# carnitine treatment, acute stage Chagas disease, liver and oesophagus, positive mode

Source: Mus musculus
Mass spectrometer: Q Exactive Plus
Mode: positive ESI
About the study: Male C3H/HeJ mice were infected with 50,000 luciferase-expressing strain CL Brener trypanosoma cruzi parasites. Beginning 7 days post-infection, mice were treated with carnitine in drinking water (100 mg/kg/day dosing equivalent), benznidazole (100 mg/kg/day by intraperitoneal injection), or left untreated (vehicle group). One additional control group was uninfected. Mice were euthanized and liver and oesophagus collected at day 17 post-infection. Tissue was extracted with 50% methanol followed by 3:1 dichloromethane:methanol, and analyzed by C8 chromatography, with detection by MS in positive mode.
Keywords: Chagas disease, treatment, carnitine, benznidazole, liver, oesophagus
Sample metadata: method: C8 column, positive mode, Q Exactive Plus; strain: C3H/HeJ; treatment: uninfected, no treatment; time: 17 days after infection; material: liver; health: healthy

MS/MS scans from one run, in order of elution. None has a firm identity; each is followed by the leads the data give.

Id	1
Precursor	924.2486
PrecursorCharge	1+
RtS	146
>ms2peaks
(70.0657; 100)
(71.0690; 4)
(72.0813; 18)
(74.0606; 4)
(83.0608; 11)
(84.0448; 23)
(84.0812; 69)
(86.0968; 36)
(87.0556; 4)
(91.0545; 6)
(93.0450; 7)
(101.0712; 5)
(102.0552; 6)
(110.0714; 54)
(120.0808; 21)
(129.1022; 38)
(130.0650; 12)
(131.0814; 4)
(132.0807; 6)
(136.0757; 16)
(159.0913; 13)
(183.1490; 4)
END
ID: Fragments with one fitting formula: 159.0913 C10H11N2+, 132.0807 C9H10N+, 130.0650 C9H8N+, 120.0808 C8H10N+, 110.0714 C5H8N3+, 102.0552 C4H8NO2+, 93.0450 C5H5N2+, 91.0545 C7H7+, 86.0968 C5H12N+, 84.0812 C5H10N+, 84.0448 C4H6NO+, 83.0608 C4H7N2+, 72.0813 C4H10N+, 70.0657 C4H8N+. Commonly read as 120.0808 (phenylalanine immonium), 110.0714 (histidine immonium), 86.0968 (leucine or isoleucine immonium), though other structures fit.

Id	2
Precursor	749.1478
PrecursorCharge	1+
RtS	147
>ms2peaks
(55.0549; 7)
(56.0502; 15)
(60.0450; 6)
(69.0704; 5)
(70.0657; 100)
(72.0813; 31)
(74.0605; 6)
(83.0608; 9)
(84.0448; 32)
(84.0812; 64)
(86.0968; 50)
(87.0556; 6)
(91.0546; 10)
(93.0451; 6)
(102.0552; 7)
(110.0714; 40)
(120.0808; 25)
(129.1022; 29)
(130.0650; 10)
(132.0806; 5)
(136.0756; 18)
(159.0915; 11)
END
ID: Fragments with one fitting formula: 159.0915 C10H11N2+, 130.0650 C9H8N+, 120.0808 C8H10N+, 110.0714 C5H8N3+, 102.0552 C4H8NO2+, 93.0451 C5H5N2+, 91.0546 C7H7+, 87.0556 C3H7N2O+, 86.0968 C5H12N+, 84.0812 C5H10N+, 84.0448 C4H6NO+, 83.0608 C4H7N2+, 74.0605 C3H8NO+, 72.0813 C4H10N+, 70.0657 C4H8N+, 60.0450 C2H6NO+, 56.0502 C3H6N+, 55.0549 C4H7+. Commonly read as 120.0808 (phenylalanine immonium), 110.0714 (histidine immonium), 86.0968 (leucine or isoleucine immonium), though other structures fit.

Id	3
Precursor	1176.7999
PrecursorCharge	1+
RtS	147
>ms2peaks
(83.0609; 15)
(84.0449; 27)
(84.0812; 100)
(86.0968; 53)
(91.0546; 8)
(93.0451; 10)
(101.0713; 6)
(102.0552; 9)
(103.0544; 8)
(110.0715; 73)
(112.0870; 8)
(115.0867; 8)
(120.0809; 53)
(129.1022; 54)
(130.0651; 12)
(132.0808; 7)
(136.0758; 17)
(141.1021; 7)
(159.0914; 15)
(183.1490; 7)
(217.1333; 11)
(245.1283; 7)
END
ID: Fragments with one fitting formula: 159.0914 C10H11N2+, 132.0808 C9H10N+, 130.0651 C9H8N+, 120.0809 C8H10N+, 115.0867 C5H11N2O+, 112.0870 C5H10N3+, 110.0715 C5H8N3+, 103.0544 C8H7+, 102.0552 C4H8NO2+, 101.0713 C4H9N2O+, 93.0451 C5H5N2+, 91.0546 C7H7+, 86.0968 C5H12N+, 84.0812 C5H10N+, 84.0449 C4H6NO+, 83.0609 C4H7N2+. Commonly read as 120.0809 (phenylalanine immonium), 110.0715 (histidine immonium), 86.0968 (leucine or isoleucine immonium), though other structures fit.

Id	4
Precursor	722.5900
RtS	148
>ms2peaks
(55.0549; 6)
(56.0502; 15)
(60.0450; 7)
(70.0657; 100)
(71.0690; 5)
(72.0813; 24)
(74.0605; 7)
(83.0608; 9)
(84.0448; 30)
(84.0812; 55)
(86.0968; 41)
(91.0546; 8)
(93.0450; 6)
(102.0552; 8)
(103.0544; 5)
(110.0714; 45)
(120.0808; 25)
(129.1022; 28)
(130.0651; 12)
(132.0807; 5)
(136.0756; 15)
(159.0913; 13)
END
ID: Fragments with one fitting formula: 159.0913 C10H11N2+, 132.0807 C9H10N+, 130.0651 C9H8N+, 120.0808 C8H10N+, 110.0714 C5H8N3+, 102.0552 C4H8NO2+, 93.0450 C5H5N2+, 91.0546 C7H7+, 86.0968 C5H12N+, 84.0812 C5H10N+, 84.0448 C4H6NO+, 83.0608 C4H7N2+, 74.0605 C3H8NO+, 72.0813 C4H10N+, 70.0657 C4H8N+, 60.0450 C2H6NO+, 56.0502 C3H6N+, 55.0549 C4H7+. Commonly read as 120.0808 (phenylalanine immonium), 110.0714 (histidine immonium), 86.0968 (leucine or isoleucine immonium), though other structures fit. Formula candidates: C38H80N3O9+ (100% of fragment height).

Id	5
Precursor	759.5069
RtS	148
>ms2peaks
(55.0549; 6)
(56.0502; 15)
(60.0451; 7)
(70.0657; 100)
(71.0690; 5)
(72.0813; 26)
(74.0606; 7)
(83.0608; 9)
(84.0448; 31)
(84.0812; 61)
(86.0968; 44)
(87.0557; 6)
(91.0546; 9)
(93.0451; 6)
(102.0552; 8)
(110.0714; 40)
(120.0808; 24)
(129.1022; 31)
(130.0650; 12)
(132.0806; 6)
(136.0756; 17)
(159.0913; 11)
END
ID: Fragments with one fitting formula: 159.0913 C10H11N2+, 132.0806 C9H10N+, 130.0650 C9H8N+, 120.0808 C8H10N+, 110.0714 C5H8N3+, 102.0552 C4H8NO2+, 93.0451 C5H5N2+, 91.0546 C7H7+, 87.0557 C3H7N2O+, 86.0968 C5H12N+, 84.0812 C5H10N+, 84.0448 C4H6NO+, 83.0608 C4H7N2+, 74.0606 C3H8NO+, 72.0813 C4H10N+, 70.0657 C4H8N+, 60.0451 C2H6NO+, 56.0502 C3H6N+, 55.0549 C4H7+. Commonly read as 120.0808 (phenylalanine immonium), 110.0714 (histidine immonium), 86.0968 (leucine or isoleucine immonium), though other structures fit.

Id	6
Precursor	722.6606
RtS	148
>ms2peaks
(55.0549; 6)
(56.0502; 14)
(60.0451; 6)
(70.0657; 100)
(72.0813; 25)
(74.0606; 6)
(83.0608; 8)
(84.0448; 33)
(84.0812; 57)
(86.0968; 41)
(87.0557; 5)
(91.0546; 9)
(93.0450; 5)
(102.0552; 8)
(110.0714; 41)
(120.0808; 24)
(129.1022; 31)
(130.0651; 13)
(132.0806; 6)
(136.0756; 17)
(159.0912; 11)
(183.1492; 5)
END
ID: Fragments with one fitting formula: 159.0912 C10H11N2+, 132.0806 C9H10N+, 130.0651 C9H8N+, 120.0808 C8H10N+, 110.0714 C5H8N3+, 102.0552 C4H8NO2+, 93.0450 C5H5N2+, 91.0546 C7H7+, 86.0968 C5H12N+, 84.0812 C5H10N+, 84.0448 C4H6NO+, 83.0608 C4H7N2+, 74.0606 C3H8NO+, 72.0813 C4H10N+, 70.0657 C4H8N+, 60.0451 C2H6NO+, 56.0502 C3H6N+, 55.0549 C4H7+. Commonly read as 120.0808 (phenylalanine immonium), 110.0714 (histidine immonium), 86.0968 (leucine or isoleucine immonium), though other structures fit.

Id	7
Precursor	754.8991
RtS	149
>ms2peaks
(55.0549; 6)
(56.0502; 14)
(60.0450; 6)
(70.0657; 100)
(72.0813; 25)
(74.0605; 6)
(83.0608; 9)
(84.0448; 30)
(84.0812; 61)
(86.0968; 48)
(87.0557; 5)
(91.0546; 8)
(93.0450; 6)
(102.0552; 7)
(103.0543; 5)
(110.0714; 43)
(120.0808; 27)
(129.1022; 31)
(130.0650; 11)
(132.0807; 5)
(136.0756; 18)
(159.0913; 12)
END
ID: Fragments with one fitting formula: 159.0913 C10H11N2+, 132.0807 C9H10N+, 130.0650 C9H8N+, 120.0808 C8H10N+, 110.0714 C5H8N3+, 103.0543 C8H7+, 102.0552 C4H8NO2+, 93.0450 C5H5N2+, 91.0546 C7H7+, 87.0557 C3H7N2O+, 86.0968 C5H12N+, 84.0812 C5H10N+, 84.0448 C4H6NO+, 83.0608 C4H7N2+, 74.0605 C3H8NO+, 72.0813 C4H10N+, 70.0657 C4H8N+, 60.0450 C2H6NO+, 56.0502 C3H6N+, 55.0549 C4H7+. Commonly read as 120.0808 (phenylalanine immonium), 110.0714 (histidine immonium), 86.0968 (leucine or isoleucine immonium), though other structures fit.

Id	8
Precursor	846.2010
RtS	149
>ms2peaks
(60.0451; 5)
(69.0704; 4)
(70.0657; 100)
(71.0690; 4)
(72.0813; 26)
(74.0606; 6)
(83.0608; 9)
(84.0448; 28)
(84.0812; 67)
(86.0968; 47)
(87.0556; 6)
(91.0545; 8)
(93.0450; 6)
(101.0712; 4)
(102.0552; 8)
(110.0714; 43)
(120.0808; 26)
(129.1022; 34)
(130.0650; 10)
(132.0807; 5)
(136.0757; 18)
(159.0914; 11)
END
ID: Fragments with one fitting formula: 159.0914 C10H11N2+, 130.0650 C9H8N+, 120.0808 C8H10N+, 110.0714 C5H8N3+, 102.0552 C4H8NO2+, 93.0450 C5H5N2+, 91.0545 C7H7+, 87.0556 C3H7N2O+, 86.0968 C5H12N+, 84.0812 C5H10N+, 84.0448 C4H6NO+, 83.0608 C4H7N2+, 74.0606 C3H8NO+, 72.0813 C4H10N+, 70.0657 C4H8N+. Commonly read as 120.0808 (phenylalanine immonium), 110.0714 (histidine immonium), 86.0968 (leucine or isoleucine immonium), though other structures fit.

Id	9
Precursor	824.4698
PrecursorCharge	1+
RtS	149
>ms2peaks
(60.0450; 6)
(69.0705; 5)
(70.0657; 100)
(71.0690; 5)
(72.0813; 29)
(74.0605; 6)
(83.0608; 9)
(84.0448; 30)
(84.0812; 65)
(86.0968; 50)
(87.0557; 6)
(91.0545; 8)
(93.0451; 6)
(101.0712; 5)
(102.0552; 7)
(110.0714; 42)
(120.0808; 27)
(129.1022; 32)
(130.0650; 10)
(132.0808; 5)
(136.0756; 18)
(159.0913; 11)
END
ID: Fragments with one fitting formula: 159.0913 C10H11N2+, 130.0650 C9H8N+, 120.0808 C8H10N+, 110.0714 C5H8N3+, 102.0552 C4H8NO2+, 101.0712 C4H9N2O+, 93.0451 C5H5N2+, 91.0545 C7H7+, 87.0557 C3H7N2O+, 86.0968 C5H12N+, 84.0812 C5H10N+, 84.0448 C4H6NO+, 83.0608 C4H7N2+, 74.0605 C3H8NO+, 72.0813 C4H10N+, 70.0657 C4H8N+, 60.0450 C2H6NO+. Commonly read as 120.0808 (phenylalanine immonium), 110.0714 (histidine immonium), 86.0968 (leucine or isoleucine immonium), though other structures fit.

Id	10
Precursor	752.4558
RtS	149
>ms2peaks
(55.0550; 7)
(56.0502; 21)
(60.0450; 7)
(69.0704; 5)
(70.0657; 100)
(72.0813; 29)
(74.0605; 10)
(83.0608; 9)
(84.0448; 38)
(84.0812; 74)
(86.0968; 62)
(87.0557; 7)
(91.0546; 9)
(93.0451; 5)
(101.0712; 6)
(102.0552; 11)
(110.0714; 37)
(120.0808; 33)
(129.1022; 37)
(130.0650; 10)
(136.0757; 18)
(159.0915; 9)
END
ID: Fragments with one fitting formula: 159.0915 C10H11N2+, 130.0650 C9H8N+, 120.0808 C8H10N+, 110.0714 C5H8N3+, 102.0552 C4H8NO2+, 101.0712 C4H9N2O+, 93.0451 C5H5N2+, 91.0546 C7H7+, 87.0557 C3H7N2O+, 86.0968 C5H12N+, 84.0812 C5H10N+, 84.0448 C4H6NO+, 83.0608 C4H7N2+, 74.0605 C3H8NO+, 72.0813 C4H10N+, 70.0657 C4H8N+, 69.0704 C5H9+, 60.0450 C2H6NO+, 56.0502 C3H6N+, 55.0550 C4H7+. Commonly read as 120.0808 (phenylalanine immonium), 110.0714 (histidine immonium), 86.0968 (leucine or isoleucine immonium), though other structures fit.

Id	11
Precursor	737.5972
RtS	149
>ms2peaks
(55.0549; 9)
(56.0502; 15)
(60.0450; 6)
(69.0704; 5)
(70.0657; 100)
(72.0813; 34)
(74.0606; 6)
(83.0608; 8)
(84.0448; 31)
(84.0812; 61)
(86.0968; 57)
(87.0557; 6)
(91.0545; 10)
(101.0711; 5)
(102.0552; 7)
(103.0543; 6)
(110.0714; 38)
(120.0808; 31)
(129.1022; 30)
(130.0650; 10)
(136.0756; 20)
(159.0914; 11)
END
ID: Fragments with one fitting formula: 159.0914 C10H11N2+, 130.0650 C9H8N+, 120.0808 C8H10N+, 110.0714 C5H8N3+, 103.0543 C8H7+, 102.0552 C4H8NO2+, 101.0711 C4H9N2O+, 91.0545 C7H7+, 87.0557 C3H7N2O+, 86.0968 C5H12N+, 84.0812 C5H10N+, 84.0448 C4H6NO+, 83.0608 C4H7N2+, 74.0606 C3H8NO+, 72.0813 C4H10N+, 70.0657 C4H8N+, 60.0450 C2H6NO+, 56.0502 C3H6N+, 55.0549 C4H7+. Commonly read as 120.0808 (phenylalanine immonium), 110.0714 (histidine immonium), 86.0968 (leucine or isoleucine immonium), though other structures fit.

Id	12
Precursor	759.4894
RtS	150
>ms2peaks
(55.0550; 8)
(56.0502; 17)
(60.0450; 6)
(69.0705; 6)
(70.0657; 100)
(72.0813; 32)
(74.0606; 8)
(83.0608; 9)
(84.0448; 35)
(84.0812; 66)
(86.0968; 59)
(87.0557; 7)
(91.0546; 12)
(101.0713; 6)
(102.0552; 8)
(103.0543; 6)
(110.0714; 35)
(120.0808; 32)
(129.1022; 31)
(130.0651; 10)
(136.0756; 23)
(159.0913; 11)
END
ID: Fragments with one fitting formula: 159.0913 C10H11N2+, 130.0651 C9H8N+, 120.0808 C8H10N+, 110.0714 C5H8N3+, 103.0543 C8H7+, 102.0552 C4H8NO2+, 101.0713 C4H9N2O+, 91.0546 C7H7+, 87.0557 C3H7N2O+, 86.0968 C5H12N+, 84.0812 C5H10N+, 84.0448 C4H6NO+, 83.0608 C4H7N2+, 74.0606 C3H8NO+, 72.0813 C4H10N+, 70.0657 C4H8N+, 69.0705 C5H9+, 60.0450 C2H6NO+, 56.0502 C3H6N+, 55.0550 C4H7+. Commonly read as 120.0808 (phenylalanine immonium), 110.0714 (histidine immonium), 86.0968 (leucine or isoleucine immonium), though other structures fit.

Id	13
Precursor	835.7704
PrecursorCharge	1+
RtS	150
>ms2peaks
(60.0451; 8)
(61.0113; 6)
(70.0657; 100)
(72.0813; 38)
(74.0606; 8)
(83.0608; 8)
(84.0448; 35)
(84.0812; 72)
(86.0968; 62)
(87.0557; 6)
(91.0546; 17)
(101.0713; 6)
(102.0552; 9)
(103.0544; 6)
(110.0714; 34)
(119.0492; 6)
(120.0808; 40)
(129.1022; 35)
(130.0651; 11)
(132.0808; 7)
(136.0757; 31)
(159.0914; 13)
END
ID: Fragments with one fitting formula: 159.0914 C10H11N2+, 132.0808 C9H10N+, 130.0651 C9H8N+, 120.0808 C8H10N+, 110.0714 C5H8N3+, 103.0544 C8H7+, 102.0552 C4H8NO2+, 101.0713 C4H9N2O+, 91.0546 C7H7+, 87.0557 C3H7N2O+, 86.0968 C5H12N+, 84.0812 C5H10N+, 84.0448 C4H6NO+, 83.0608 C4H7N2+, 74.0606 C3H8NO+, 72.0813 C4H10N+, 70.0657 C4H8N+, 60.0451 C2H6NO+. Commonly read as 120.0808 (phenylalanine immonium), 110.0714 (histidine immonium), 91.0546 (benzyl or tropylium), though other structures fit.

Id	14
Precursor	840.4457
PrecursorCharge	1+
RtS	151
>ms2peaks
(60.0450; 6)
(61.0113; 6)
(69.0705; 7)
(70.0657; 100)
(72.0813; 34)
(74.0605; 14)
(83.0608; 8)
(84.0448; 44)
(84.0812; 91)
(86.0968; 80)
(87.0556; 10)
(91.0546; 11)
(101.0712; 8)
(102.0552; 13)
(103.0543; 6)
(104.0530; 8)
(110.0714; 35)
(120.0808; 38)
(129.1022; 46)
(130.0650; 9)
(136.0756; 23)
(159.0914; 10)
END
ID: Fragments with one fitting formula: 159.0914 C10H11N2+, 130.0650 C9H8N+, 120.0808 C8H10N+, 110.0714 C5H8N3+, 103.0543 C8H7+, 102.0552 C4H8NO2+, 101.0712 C4H9N2O+, 91.0546 C7H7+, 87.0556 C3H7N2O+, 86.0968 C5H12N+, 84.0812 C5H10N+, 84.0448 C4H6NO+, 83.0608 C4H7N2+, 74.0605 C3H8NO+, 72.0813 C4H10N+, 70.0657 C4H8N+, 69.0705 C5H9+, 60.0450 C2H6NO+. Commonly read as 120.0808 (phenylalanine immonium), 110.0714 (histidine immonium), 86.0968 (leucine or isoleucine immonium), though other structures fit.

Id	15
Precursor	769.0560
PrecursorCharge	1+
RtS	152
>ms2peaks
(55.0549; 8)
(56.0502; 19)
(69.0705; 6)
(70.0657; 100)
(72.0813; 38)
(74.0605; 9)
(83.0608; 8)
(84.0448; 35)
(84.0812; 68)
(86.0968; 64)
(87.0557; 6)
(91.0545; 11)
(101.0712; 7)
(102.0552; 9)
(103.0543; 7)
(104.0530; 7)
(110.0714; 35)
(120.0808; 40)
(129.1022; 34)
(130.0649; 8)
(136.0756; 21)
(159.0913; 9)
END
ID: Fragments with one fitting formula: 159.0913 C10H11N2+, 130.0649 C9H8N+, 120.0808 C8H10N+, 110.0714 C5H8N3+, 103.0543 C8H7+, 102.0552 C4H8NO2+, 101.0712 C4H9N2O+, 91.0545 C7H7+, 87.0557 C3H7N2O+, 86.0968 C5H12N+, 84.0812 C5H10N+, 84.0448 C4H6NO+, 83.0608 C4H7N2+, 74.0605 C3H8NO+, 72.0813 C4H10N+, 70.0657 C4H8N+, 69.0705 C5H9+, 56.0502 C3H6N+, 55.0549 C4H7+. Commonly read as 120.0808 (phenylalanine immonium), 110.0714 (histidine immonium), 86.0968 (leucine or isoleucine immonium), though other structures fit.

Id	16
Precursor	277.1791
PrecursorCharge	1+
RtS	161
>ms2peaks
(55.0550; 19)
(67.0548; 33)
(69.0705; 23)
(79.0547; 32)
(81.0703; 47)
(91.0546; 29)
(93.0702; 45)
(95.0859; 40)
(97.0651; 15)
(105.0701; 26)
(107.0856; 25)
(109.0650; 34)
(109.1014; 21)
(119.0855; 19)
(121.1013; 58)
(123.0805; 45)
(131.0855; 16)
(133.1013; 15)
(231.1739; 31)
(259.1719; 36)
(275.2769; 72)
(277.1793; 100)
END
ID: Neutral losses: CH2O2 to 231.1739. Fragments with one fitting formula: 133.1013 C10H13+, 131.0855 C10H11+, 121.1013 C9H13+, 119.0855 C9H11+, 109.1014 C8H13+, 109.0650 C7H9O+, 107.0856 C8H11+, 105.0701 C8H9+, 97.0651 C6H9O+, 95.0859 C7H11+, 93.0702 C7H9+, 91.0546 C7H7+, 81.0703 C6H9+, 79.0547 C6H7+, 69.0705 C5H9+, 67.0548 C5H7+, 55.0550 C4H7+. Commonly read as 91.0546 (benzyl or tropylium), though other structures fit.

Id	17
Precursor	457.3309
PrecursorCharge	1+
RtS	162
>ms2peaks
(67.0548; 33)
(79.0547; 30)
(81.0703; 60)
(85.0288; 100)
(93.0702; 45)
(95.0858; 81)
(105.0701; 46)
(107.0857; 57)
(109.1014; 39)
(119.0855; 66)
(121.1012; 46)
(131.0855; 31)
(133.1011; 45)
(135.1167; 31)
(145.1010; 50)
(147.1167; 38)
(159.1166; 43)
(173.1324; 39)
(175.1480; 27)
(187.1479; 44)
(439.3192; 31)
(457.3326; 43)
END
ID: Fragments with one fitting formula: 173.1324 C13H17+, 159.1166 C12H15+, 147.1167 C11H15+, 145.1010 C11H13+, 135.1167 C10H15+, 133.1011 C10H13+, 131.0855 C10H11+, 121.1012 C9H13+, 119.0855 C9H11+, 109.1014 C8H13+, 107.0857 C8H11+, 105.0701 C8H9+, 95.0858 C7H11+, 93.0702 C7H9+, 85.0288 C4H5O2+, 81.0703 C6H9+, 79.0547 C6H7+, 67.0548 C5H7+.

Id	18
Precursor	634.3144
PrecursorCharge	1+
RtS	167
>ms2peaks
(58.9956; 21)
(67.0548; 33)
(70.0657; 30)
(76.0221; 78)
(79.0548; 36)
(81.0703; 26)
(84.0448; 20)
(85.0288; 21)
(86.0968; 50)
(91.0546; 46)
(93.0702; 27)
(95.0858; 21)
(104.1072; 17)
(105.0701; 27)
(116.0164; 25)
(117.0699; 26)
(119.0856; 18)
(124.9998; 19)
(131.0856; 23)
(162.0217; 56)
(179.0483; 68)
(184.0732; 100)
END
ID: Fragments with one fitting formula: 131.0856 C10H11+, 119.0856 C9H11+, 117.0699 C9H9+, 105.0701 C8H9+, 104.1072 C5H14NO+, 95.0858 C7H11+, 93.0702 C7H9+, 91.0546 C7H7+, 86.0968 C5H12N+, 85.0288 C4H5O2+, 84.0448 C4H6NO+, 81.0703 C6H9+, 79.0548 C6H7+, 70.0657 C4H8N+, 67.0548 C5H7+. Commonly read as 104.1072 (choline), 91.0546 (benzyl or tropylium), 84.0448 (glutamate or glutamine fragment), though other structures fit.

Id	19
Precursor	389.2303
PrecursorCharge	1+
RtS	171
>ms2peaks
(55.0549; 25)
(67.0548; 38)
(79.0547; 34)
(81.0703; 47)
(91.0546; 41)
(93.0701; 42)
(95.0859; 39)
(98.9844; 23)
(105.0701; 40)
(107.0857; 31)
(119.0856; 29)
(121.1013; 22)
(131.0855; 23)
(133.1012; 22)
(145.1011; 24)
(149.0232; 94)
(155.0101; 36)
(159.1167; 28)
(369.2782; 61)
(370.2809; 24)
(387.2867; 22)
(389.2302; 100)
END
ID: Fragments with one fitting formula: 159.1167 C12H15+, 145.1011 C11H13+, 133.1012 C10H13+, 131.0855 C10H11+, 121.1013 C9H13+, 119.0856 C9H11+, 107.0857 C8H11+, 105.0701 C8H9+, 95.0859 C7H11+, 93.0701 C7H9+, 91.0546 C7H7+, 81.0703 C6H9+, 79.0547 C6H7+, 67.0548 C5H7+, 55.0549 C4H7+. Commonly read as 91.0546 (benzyl or tropylium), though other structures fit.

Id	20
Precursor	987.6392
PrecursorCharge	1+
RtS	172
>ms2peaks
(70.0657; 24) C4H8N+
(71.0735; 4)
(72.0813; 5) C4H10N+
(84.0448; 8) C4H6NO+
(84.0812; 21) C5H10N+
(86.0968; 54) C5H12N+
(104.1072; 72) C5H14NO+
(110.0714; 10)
(120.0808; 9) C8H10N+
(124.9998; 26) C2H6O4P+
(129.1022; 11) C6H13N2O+
(136.0757; 4) C8H10NO+
(184.0731; 100) C5H15NO4P+
(185.0768; 5)
(476.3131; 5) C24H47NO6P+
(494.3232; 61)
(495.3267; 13)
(520.3391; 4)
(987.6411; 4) C48H97N2O14P2+ (precursor)
END
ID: Best ion formula, uncertain: C48H97N2O14P2+. Class: Glycerophospholipids. Confidence 0.88.

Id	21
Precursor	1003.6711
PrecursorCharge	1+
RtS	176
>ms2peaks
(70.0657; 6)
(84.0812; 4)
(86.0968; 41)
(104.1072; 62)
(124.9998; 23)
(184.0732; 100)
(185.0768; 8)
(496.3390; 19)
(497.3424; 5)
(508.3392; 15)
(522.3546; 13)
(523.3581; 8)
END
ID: Fragments with one fitting formula: 104.1072 C5H14NO+, 86.0968 C5H12N+, 70.0657 C4H8N+. Commonly read as 104.1072 (choline), though other structures fit.

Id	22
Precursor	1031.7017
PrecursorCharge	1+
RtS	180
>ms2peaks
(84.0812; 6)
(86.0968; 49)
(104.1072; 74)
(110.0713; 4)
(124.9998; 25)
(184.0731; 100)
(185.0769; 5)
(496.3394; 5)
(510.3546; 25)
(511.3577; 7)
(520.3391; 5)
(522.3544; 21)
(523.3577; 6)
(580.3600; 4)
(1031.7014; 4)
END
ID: Fragments with one fitting formula: 104.1072 C5H14NO+, 86.0968 C5H12N+, 84.0812 C5H10N+. Commonly read as 104.1072 (choline), though other structures fit.
